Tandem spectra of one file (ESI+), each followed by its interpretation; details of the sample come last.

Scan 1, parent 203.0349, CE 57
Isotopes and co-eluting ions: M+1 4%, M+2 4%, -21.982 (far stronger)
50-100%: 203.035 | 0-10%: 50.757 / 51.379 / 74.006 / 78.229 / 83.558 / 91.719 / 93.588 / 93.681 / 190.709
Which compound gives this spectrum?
Composition C6H12NaO4S+; not identified further. This ion alone may not settle the call. RT 1.7 min.

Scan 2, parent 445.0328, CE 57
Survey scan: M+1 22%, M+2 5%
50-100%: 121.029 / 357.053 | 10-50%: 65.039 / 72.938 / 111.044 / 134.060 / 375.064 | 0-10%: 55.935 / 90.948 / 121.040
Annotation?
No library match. Formula: undetermined. Small ions: 134.060 C8H8NO+, 121.040 C6H5N2O+, 111.044 C6H7O2+, 65.039 C5H5+. RT 1.7 min.

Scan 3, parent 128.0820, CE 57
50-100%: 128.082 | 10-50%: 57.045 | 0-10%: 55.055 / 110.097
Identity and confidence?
Likely formula C5H9N3O ([M+H]+, ion C5H10N3O+). Confidence 0.85. RT 1.8 min.
Assigned peaks: m/z 128.082 C5H10N3O+ (precursor); m/z 57.045 C2H5N2+ (loss of C3H5NO)

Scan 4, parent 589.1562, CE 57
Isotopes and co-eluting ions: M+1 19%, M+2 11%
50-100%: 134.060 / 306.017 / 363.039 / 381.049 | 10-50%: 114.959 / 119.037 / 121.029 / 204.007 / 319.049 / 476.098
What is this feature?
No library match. Formula: undetermined. Small ions: 134.060 C8H8NO+. RT 1.8 min.

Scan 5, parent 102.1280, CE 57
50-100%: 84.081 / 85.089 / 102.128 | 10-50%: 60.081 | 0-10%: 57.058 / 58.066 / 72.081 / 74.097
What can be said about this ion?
Composition C6H16N+; not identified further. This scan alone may not settle the call. RT 1.8 min.

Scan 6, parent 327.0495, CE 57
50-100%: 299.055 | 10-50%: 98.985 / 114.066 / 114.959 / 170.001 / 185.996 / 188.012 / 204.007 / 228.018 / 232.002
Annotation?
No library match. Tentative formulas, best first: C10H14Cl2N6NaO+ (88% of fragment height). If right, neutral C10H14Cl2N6O, [M+Na]+. If C10H14Cl2N6NaO+: peaks explained: 299.055 C9H14Cl2N6Na+, 232.002 C6H9Cl2N3NaO+, 204.007 C5H9Cl2N3Na+, 114.066 C4H8N3O+. Neutral losses: CO to 299.055. RT 1.8 min.

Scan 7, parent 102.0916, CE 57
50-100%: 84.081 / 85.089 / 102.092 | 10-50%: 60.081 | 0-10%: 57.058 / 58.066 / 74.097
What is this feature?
Best ion formula, uncertain: C5H12NO+. Confidence 0.74. The spectrum may be mixed. RT 1.8 min.
Assigned peaks: m/z 102.092 C5H12NO+ (precursor); m/z 84.081 C5H10N+ (loss of H2O); m/z 60.081 C3H10N+ (loss of C2H2O)

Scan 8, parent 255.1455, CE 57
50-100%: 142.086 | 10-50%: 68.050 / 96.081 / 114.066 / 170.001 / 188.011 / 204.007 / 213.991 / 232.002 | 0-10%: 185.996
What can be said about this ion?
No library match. Tentative formulas, best first: C11H19N4O3+ (40% of fragment height). Small ions: 142.086 C7H12NO2+, 114.066 C4H8N3O+, 96.081 C6H10N+, 68.050 C4H6N+. RT 1.8 min.

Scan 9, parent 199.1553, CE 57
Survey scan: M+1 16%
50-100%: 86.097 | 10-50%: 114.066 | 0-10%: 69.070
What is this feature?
Best ion formula, uncertain: C9H19N4O+. Confidence 0.84. RT 1.8 min.
Assigned peaks: m/z 114.066 C4H8N3O+ (loss of C5H11N); m/z 86.097 C5H12N+

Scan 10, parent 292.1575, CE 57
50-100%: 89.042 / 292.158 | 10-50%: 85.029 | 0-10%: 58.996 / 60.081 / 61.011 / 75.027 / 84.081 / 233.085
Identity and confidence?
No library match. Tentative formulas, best first: C13H26NO4S+ (90% of fragment height). If right, neutral C13H25NO4S, [M+H]+. If C13H26NO4S+: peaks explained: 89.042 C4H9S+, 85.029 C4H5O2+, 75.027 C3H7S+, 60.081 C3H10N+. RT 1.8 min.

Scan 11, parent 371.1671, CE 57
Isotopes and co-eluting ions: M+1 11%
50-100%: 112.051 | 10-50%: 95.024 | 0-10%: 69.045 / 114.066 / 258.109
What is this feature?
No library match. Tentative formulas, best first: C14H23N6O6+ (100% of fragment height). Small ions: 112.051 C4H6N3O+, 95.024 C4H3N2O+. RT 1.8 min.

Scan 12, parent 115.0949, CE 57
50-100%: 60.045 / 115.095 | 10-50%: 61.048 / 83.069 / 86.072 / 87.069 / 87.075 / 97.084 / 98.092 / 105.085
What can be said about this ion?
Best ion formula, uncertain: C6H12NO+. What was isolated is the M+1 isotope of that ion. The spectrum may be mixed. RT 1.8 min.

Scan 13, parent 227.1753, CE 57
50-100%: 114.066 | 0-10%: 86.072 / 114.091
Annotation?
Composition C12H23N2O2+; not identified further. This ion alone may not settle the call. The spectrum may be mixed. RT 1.8 min.

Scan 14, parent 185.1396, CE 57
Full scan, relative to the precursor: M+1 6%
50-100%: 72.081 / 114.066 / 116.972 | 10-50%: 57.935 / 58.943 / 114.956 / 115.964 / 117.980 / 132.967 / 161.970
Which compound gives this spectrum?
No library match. Formula: undetermined. Small ions: 114.066 C4H8N3O+, 72.081 C4H10N+. RT 1.9 min.

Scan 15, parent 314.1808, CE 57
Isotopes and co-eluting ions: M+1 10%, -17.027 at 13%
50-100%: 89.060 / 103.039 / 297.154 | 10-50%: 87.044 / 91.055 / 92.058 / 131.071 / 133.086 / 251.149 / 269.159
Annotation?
Likely magnesium adduct ion: MgC12H26N4O4+. Confidence 0.51. RT 1.9 min.

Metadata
MS platform: Thermo Q Exactive HF hybrid Orbitrap
Sample: run type: medium control; material: bacterial growth medium; medium: Brain Heart Infusion; chromatography: HILIC; ACQUITY UPLC BEH Amide (150 x 2.1mm,1.7um)
Dataset: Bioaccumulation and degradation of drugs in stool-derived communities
